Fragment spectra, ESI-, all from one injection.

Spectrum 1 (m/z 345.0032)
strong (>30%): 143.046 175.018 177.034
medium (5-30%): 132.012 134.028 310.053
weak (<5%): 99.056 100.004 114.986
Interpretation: Small ions: 143.046 C5H7N2O3-. Ranked ion formulas (unconfirmed): C11H9N2O9S-, score 0.40. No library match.

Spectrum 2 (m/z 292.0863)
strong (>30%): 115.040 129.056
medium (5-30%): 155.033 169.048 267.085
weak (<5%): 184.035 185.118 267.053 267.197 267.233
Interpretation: Small ions: 115.040 C5H7O3-. Ranked ion formulas (unconfirmed): C11H18NO6S-, score 0.20. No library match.

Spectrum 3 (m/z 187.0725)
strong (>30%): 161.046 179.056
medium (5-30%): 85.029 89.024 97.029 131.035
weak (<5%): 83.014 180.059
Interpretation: Small ions: 89.024 C3H5O3-, 85.029 C4H5O2-. Formula: undetermined. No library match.

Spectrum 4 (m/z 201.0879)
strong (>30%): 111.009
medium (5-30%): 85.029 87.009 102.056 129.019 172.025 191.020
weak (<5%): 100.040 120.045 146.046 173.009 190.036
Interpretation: Ion formula probably C8H13N2O4-.
Assigned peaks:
129.019 = C5H5O4- (C3H8N2 lost)
111.009 = C5H3O3- (C3H10N2O lost)
102.056 = C4H8NO2- (C4H5NO2 lost)
87.009 = C3H3O3-
85.029 = C4H5O2-

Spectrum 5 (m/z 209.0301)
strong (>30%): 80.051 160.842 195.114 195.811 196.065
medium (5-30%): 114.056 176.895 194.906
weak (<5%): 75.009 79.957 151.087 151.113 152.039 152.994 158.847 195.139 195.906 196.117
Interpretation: Formula: undetermined. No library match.

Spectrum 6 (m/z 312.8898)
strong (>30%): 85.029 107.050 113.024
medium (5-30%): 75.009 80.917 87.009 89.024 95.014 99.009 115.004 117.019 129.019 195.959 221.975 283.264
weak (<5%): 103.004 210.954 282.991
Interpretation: Small ions: 99.009 C4H3O3-, 95.014 C5H3O2-, 89.024 C3H5O3-, 87.009 C3H3O3-, 85.029 C4H5O2-, 75.009 C2H3O3-. Formula: undetermined. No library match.

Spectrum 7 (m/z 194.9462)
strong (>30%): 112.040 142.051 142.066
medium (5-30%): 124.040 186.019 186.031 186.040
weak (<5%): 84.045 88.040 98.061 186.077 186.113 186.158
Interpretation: Formula: undetermined. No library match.

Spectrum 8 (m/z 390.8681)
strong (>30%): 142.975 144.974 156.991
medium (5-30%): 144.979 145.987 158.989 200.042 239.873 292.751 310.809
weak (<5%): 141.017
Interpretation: Likely inorganic or metal-containing ion.

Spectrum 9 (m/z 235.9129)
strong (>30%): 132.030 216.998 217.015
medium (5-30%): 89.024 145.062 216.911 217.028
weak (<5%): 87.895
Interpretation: Formula: undetermined. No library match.

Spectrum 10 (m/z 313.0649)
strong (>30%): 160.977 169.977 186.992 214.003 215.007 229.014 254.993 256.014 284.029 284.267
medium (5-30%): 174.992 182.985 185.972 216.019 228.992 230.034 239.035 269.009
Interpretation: Formula: undetermined. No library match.

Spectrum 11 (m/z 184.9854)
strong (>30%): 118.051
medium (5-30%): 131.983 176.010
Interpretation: Ion formula probably C3H6O7P-. Some main peaks are unassigned, so the spectrum may be mixed.

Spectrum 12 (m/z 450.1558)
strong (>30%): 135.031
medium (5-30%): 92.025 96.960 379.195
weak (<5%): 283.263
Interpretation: Small ions: 92.025 C4H2N3-. Ranked ion formulas (unconfirmed): C18H24N7O5S-, score 0.17. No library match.

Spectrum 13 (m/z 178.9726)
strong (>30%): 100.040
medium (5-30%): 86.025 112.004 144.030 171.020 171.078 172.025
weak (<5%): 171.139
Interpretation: Formula: undetermined. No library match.

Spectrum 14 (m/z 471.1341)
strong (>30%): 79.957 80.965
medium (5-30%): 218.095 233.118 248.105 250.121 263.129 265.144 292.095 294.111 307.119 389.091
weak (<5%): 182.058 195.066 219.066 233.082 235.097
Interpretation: Ranked ion formulas (unconfirmed): C21H27O10S-, score 0.42; C22H23N4O6S-, score 0.11. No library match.

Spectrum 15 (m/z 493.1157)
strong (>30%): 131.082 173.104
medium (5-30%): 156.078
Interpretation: Ion formula probably C21H23Cl2N6O4-.
Assigned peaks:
173.104 = C6H13N4O2-
156.078 = C6H10N3O2-
131.082 = C5H11N2O2-
Structure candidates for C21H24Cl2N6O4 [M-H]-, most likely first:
NC(N)=NCCCC(NC(=O)CN(Cc1ccc(Cl)c(Cl)c1)C(=O)c1cccnc1)C(=O)O 8%
NC(N)=NCCCC(NC(=O)CN(Cc1cc(Cl)cc(Cl)c1)C(=O)c1cccnc1)C(=O)O 4%
other 88%

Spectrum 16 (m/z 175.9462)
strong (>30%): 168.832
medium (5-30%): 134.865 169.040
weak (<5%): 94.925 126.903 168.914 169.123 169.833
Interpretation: Likely inorganic or metal-containing ion.

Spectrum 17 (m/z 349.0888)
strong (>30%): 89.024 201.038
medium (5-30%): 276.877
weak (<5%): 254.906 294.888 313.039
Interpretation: Small ions: 89.024 C3H5O3-. Possible markers: 89.024 (lactate). Ranked ion formulas (unconfirmed): C21H17O3S-, score 0.16. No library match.

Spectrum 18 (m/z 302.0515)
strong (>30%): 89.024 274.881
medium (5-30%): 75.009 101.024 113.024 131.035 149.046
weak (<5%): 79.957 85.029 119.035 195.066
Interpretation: Small ions: 113.024 C5H5O3-, 101.024 C4H5O3-, 89.024 C3H5O3-, 75.009 C2H3O3-. Possible markers: 89.024 (lactate). Formula: undetermined. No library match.

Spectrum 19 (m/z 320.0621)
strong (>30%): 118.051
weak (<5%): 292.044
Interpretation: Ion formula probably C11H14NO10-.
Assigned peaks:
118.051 = C4H8NO3-

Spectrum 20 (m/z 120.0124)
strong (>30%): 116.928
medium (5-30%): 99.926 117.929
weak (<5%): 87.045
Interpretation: Ion formula C3H6NO2S-; adduct and structure open. Some main peaks are unassigned, so the spectrum may be mixed.

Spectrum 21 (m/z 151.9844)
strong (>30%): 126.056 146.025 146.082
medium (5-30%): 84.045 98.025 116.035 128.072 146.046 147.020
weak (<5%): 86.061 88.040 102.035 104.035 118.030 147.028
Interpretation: Formula: undetermined. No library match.

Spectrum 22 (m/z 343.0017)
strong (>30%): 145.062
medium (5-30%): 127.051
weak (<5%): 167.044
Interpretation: Small ions: 127.051 C5H7N2O2-. Formula: undetermined. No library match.

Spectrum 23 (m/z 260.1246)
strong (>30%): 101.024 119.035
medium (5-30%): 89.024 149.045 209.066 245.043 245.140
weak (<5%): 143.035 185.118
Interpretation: Small ions: 101.024 C4H5O3-, 89.024 C3H5O3-. Possible markers: 89.024 (lactate). Formula: undetermined. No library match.

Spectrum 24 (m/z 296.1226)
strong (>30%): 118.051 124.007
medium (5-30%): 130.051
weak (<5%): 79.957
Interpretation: Small ions: 130.051 C5H8NO3-, 118.051 C4H8NO3-. Formula: undetermined. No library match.

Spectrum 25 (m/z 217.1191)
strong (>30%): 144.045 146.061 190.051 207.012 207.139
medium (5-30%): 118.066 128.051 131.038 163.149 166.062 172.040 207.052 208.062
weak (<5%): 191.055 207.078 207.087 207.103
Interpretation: Ion formula probably C9H17N2O4-. Some main peaks are unassigned, so the spectrum may be mixed.
